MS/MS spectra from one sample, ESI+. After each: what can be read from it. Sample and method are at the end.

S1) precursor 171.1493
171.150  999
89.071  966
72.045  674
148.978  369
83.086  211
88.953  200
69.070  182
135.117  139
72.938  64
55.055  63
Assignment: Likely 3-Cyclohexyl-1,1-dimethylurea, CN(C)C(=O)NC1CCCCC1 (C9H18N2O, [M+H]+). (p = 0.72). Elutes at 6.6 min.
Annotated peaks: 171.150 = C9H19N2O+ precursor; 89.071 = C3H9N2O+; 83.086 = C6H11+; 72.045 = C3H6NO+; 69.070 = C5H9+; 55.055 = C4H7+
Structure candidates for C9H18N2O [M+H]+, most likely first: 0.72 3-Cyclohexyl-1,1-dimethylurea, CN(C)C(=O)NC1CCCCC1; 0.28 not listed

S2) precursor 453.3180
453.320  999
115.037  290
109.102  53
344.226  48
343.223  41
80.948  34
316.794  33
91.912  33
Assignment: [M+Na]+ of C24H46O6; a weak lead is Sorbitan stearate, CCCCCCCCCCCCCCCCCC(=O)OCC(O)C1OCC(O)C1O or something close to it. Likely class: Fatty Acyls. (p = 0.64). Elutes at 6.6 min.
Annotated peaks: 453.320 = C24H46NaO6+ precursor; 115.037 = C3H8NaO3+; 109.102 = C8H13+
Structure candidates for C24H46O6 [M+Na]+, most likely first: 0.64 Sorbitan stearate, CCCCCCCCCCCCCCCCCC(=O)OCC(O)C1OCC(O)C1O; 0.36 not listed

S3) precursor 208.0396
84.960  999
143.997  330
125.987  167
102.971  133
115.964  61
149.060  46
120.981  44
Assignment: Probably not a sample metabolite as such: calcium adduct ion, CaC7H10N3O2+. (p = 0.80). Elutes at 6.7 min.

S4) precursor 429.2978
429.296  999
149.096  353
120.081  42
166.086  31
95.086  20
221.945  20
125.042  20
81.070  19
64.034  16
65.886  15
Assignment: Low-mass fragments fit 149.096 C10H13O+, 120.081 C8H10N+, 95.086 C7H11+, 81.070 C6H9+. Elutes at 6.7 min.

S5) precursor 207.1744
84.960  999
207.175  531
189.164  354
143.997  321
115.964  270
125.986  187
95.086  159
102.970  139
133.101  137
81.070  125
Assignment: Ion formula C14H23O+; adduct and structure open. Some main peaks are unassigned, so the spectrum may be mixed. Elutes at 6.5 min.

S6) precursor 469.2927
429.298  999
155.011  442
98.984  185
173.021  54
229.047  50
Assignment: Tentatively the lipid LPG O-16:1 (C22H45O8P, [M+H]+). (p = 0.65). Elutes at 6.7 min.
Annotated peaks: 229.047 = C6H14O7P+; 173.021 = C3H10O6P+; 155.011 = C3H8O5P+; 98.984 = H4O4P+

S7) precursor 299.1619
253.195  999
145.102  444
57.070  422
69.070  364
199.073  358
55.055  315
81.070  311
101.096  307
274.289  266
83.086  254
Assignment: Ion formula probably C12H28O6P+. (p = 0.73). Elutes at 6.6 min.
Annotated peaks: 199.073 = C6H16O5P+; 145.102 = C11H13+; 101.096 = C6H13O+; 83.086 = C6H11+; 81.070 = C6H9+; 69.070 = C5H9+; 57.070 = C4H9+; 55.055 = C4H7+

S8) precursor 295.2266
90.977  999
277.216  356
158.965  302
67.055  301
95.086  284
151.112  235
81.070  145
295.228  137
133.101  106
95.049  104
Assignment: Likely formula C18H30O3 ([M+H]+, ion C18H31O3+). (p = 0.76). Elutes at 6.6 min.
Annotated peaks: 295.228 = C18H31O3+ precursor; 277.216 = C18H29O2+; 151.112 = C10H15O+; 133.101 = C10H13+; 95.086 = C7H11+; 95.049 = C6H7O+; 81.070 = C6H9+; 67.055 = C5H7+

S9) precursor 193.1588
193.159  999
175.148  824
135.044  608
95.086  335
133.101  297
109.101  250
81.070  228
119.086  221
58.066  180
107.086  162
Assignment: Likely formula C13H20O ([M+H]+, ion C13H21O+). (p = 0.81). Elutes at 6.5 min.
Annotated peaks: 193.159 = C13H21O+ precursor; 175.148 = C13H19+; 133.101 = C10H13+; 119.086 = C9H11+; 109.101 = C8H13+; 107.086 = C8H11+; 95.086 = C7H11+; 81.070 = C6H9+

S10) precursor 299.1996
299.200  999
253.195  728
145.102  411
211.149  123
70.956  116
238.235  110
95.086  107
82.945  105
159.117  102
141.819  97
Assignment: Ion formula probably C20H27O2+. (p = 0.85). Elutes at 6.6 min.
Annotated peaks: 299.200 = C20H27O2+ precursor; 253.195 = C19H25+; 211.149 = C16H19+; 159.117 = C12H15+; 145.102 = C11H13+; 95.086 = C7H11+

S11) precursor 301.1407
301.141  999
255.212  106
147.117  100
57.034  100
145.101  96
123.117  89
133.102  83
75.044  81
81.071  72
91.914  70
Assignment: Ion formula probably C16H22NaO4+. This scan alone may not settle the call. (p = 0.69). Elutes at 6.7 min.
Annotated peaks: 301.141 = C16H22NaO4+ precursor; 147.117 = C11H15+; 145.101 = C11H13+; 133.102 = C10H13+; 123.117 = C9H15+; 81.071 = C6H9+; 75.044 = C3H7O2+; 57.034 = C3H5O+

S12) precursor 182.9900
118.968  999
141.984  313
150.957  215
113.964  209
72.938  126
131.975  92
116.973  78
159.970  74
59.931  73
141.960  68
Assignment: Likely inorganic or metal-containing ion. (p = 0.80). Elutes at 6.7 min.

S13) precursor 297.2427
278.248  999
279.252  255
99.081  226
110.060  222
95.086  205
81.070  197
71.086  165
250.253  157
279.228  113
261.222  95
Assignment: Ion formula probably C18H33O3+. Some main peaks are unassigned, so the spectrum may be mixed. Elutes at 6.7 min.

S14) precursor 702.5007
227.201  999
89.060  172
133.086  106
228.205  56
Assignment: [M+NH4]+ of C34H68O13; probably CCCCCCCCCCCC(=O)OCCOCCOCCOCCOCCOCCOCCOCCOCCOCCOCCO or a near isomer. Likely class: Fatty Acyls. (p = 0.76). Elutes at 6.7 min.
Annotated peaks: 227.201 = C14H27O2+; 133.086 = C6H13O3+; 89.060 = C4H9O2+
Structure candidates for C34H68O13 [M+NH4]+, most likely first: 0.76 CCCCCCCCCCCC(=O)OCCOCCOCCOCCOCCOCCOCCOCCOCCOCCOCCO; 0.24 not listed

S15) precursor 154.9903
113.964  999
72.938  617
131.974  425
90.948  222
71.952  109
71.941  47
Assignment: Likely inorganic or metal-containing ion. (p = 0.80). Elutes at 6.6 min.

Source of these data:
Sample origin: Rattus norvegicus
Mass spectrometer: Q Exactive
Preparation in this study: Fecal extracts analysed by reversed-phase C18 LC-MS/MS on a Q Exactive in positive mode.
Treatment: control diet
Material: feces
Setting: chronic disruption of rhythms
Study: ONR Primary - Rat - fecal
